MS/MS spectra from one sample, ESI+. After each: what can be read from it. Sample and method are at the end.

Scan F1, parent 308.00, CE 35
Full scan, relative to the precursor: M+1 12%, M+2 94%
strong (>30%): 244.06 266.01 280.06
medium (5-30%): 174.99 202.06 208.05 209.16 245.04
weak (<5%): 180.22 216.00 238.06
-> Reads as inorganic or metal-containing ion. This scan alone may not settle the call. Confidence 0.78. RT = 1.6 min

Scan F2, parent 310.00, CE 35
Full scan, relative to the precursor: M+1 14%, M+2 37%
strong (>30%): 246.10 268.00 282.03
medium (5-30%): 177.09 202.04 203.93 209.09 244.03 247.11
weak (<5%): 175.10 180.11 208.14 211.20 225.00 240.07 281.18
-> Reads as inorganic or metal-containing ion. This scan alone may not settle the call. Confidence 0.78. RT = 1.6 min

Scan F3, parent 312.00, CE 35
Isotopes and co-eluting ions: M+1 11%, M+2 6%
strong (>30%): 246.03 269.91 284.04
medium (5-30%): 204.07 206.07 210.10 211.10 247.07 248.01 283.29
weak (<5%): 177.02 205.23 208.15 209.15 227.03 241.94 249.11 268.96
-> Reads as inorganic or metal-containing ion. This scan alone may not settle the call. Confidence 0.78. RT = 1.6 min

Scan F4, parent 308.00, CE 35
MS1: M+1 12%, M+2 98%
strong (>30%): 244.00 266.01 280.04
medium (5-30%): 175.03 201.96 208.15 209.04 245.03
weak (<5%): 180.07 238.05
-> Reads as inorganic or metal-containing ion. This scan alone may not settle the call. Confidence 0.78. RT = 1.6 min

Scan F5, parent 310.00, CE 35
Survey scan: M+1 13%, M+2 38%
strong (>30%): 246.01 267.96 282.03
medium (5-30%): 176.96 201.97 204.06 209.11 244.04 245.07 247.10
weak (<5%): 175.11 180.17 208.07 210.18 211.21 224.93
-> Reads as inorganic or metal-containing ion. This scan alone may not settle the call. Confidence 0.78. RT = 1.6 min

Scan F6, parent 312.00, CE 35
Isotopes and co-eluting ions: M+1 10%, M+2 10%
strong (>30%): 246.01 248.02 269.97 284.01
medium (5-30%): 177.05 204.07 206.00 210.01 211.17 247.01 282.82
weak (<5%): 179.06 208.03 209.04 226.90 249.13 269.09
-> Reads as inorganic or metal-containing ion. This scan alone may not settle the call. Confidence 0.78. RT = 1.6 min

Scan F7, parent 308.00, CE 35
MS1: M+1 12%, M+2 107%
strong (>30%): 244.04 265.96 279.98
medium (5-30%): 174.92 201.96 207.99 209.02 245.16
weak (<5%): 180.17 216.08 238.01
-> Reads as inorganic or metal-containing ion. This scan alone may not settle the call. Confidence 0.78. RT = 1.6 min

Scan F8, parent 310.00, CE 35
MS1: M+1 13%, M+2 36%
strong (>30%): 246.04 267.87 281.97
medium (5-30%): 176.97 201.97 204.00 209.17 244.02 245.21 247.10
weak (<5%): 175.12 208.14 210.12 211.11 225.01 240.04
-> Reads as inorganic or metal-containing ion. This scan alone may not settle the call. Confidence 0.78. RT = 1.6 min

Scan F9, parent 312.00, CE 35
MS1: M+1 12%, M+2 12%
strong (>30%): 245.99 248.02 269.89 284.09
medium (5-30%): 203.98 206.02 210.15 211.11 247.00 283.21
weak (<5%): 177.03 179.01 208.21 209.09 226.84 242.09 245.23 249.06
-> Reads as inorganic or metal-containing ion. This scan alone may not settle the call. Confidence 0.78. RT = 1.6 min

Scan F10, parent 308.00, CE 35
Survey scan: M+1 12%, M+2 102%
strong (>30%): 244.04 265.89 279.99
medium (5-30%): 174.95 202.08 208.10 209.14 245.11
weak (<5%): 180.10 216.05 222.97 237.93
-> Reads as inorganic or metal-containing ion. Confidence 0.80. RT = 1.6 min

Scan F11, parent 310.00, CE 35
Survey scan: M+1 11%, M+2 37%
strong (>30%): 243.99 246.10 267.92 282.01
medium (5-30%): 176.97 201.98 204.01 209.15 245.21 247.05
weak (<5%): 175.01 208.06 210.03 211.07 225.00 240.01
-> Reads as inorganic or metal-containing ion. This scan alone may not settle the call. Confidence 0.78. RT = 1.6 min

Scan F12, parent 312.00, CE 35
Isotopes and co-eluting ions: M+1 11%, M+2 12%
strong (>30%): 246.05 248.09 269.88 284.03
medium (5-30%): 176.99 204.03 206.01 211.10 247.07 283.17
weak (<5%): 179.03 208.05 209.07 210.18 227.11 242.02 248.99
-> Reads as inorganic or metal-containing ion. This scan alone may not settle the call. Confidence 0.78. RT = 1.7 min

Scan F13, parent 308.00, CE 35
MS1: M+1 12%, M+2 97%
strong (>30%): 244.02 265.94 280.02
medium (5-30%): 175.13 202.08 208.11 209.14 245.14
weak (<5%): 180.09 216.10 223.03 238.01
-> Reads as inorganic or metal-containing ion. This scan alone may not settle the call. Confidence 0.78. RT = 1.7 min

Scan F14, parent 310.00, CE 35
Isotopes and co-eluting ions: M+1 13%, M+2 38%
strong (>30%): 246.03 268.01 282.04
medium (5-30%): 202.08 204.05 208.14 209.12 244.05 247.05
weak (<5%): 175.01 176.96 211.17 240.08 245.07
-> Reads as inorganic or metal-containing ion. This scan alone may not settle the call. Confidence 0.78. RT = 1.7 min

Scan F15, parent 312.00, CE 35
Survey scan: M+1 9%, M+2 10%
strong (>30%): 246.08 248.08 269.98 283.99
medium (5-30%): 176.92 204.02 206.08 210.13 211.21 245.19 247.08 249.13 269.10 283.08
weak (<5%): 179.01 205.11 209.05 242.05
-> Reads as inorganic or metal-containing ion. This scan alone may not settle the call. Confidence 0.78. RT = 1.7 min

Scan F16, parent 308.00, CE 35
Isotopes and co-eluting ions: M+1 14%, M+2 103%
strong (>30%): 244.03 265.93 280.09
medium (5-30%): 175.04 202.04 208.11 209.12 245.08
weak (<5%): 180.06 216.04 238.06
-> Reads as inorganic or metal-containing ion. This scan alone may not settle the call. Confidence 0.78. RT = 1.7 min

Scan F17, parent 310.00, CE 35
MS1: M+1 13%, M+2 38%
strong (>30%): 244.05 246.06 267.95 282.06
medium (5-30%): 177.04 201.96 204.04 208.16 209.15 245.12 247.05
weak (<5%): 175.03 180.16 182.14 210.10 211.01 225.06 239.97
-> Reads as inorganic or metal-containing ion. This scan alone may not settle the call. Confidence 0.78. RT = 1.7 min

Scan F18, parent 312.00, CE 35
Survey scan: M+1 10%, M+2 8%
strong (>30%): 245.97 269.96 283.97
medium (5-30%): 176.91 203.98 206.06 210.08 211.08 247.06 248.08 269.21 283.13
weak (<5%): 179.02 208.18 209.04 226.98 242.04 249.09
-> Reads as metal adduct ion. This scan alone may not settle the call. Confidence 0.69. RT = 1.7 min

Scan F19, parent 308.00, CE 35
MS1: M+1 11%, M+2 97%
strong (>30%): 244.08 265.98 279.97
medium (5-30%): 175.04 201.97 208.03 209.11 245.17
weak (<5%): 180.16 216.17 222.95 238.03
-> Reads as inorganic or metal-containing ion. This scan alone may not settle the call. Confidence 0.78. RT = 1.7 min

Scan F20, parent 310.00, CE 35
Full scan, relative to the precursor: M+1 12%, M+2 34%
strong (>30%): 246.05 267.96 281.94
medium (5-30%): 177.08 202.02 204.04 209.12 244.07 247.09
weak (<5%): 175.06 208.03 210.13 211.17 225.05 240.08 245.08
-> Reads as inorganic or metal-containing ion. This scan alone may not settle the call. Confidence 0.78. RT = 1.7 min

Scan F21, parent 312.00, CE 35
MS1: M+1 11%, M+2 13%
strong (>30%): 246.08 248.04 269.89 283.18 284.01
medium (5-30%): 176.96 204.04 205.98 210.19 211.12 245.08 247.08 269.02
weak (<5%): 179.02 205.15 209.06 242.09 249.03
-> Reads as metal adduct ion. This scan alone may not settle the call. Confidence 0.69. RT = 1.7 min

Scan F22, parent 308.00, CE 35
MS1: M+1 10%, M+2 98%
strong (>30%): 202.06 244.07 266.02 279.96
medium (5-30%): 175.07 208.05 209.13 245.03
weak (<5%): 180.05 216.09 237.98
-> Reads as inorganic or metal-containing ion. This scan alone may not settle the call. Confidence 0.78. RT = 1.7 min

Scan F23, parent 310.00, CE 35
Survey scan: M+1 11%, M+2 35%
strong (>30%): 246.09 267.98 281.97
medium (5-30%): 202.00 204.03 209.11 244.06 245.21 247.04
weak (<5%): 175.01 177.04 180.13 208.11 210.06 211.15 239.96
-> Reads as inorganic or metal-containing ion. This scan alone may not settle the call. Confidence 0.78. RT = 1.7 min

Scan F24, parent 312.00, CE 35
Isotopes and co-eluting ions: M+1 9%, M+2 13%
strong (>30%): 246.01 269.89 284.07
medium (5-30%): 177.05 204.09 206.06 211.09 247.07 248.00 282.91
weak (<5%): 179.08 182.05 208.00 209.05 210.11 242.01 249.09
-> Reads as metal adduct ion. This scan alone may not settle the call. Confidence 0.69. RT = 1.7 min

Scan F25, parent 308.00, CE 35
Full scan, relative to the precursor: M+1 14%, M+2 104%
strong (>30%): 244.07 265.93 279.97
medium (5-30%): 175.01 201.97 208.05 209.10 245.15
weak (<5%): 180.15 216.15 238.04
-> Reads as inorganic or metal-containing ion. This scan alone may not settle the call. Confidence 0.78. RT = 1.8 min

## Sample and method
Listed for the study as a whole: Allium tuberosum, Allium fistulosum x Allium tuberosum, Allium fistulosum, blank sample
Instrument: LTQ-FT (Thermo Fisher Scientific)
Sample: cultivar: Nissatonegi; tissue: leaf; organism: Allium fistulosum
Study: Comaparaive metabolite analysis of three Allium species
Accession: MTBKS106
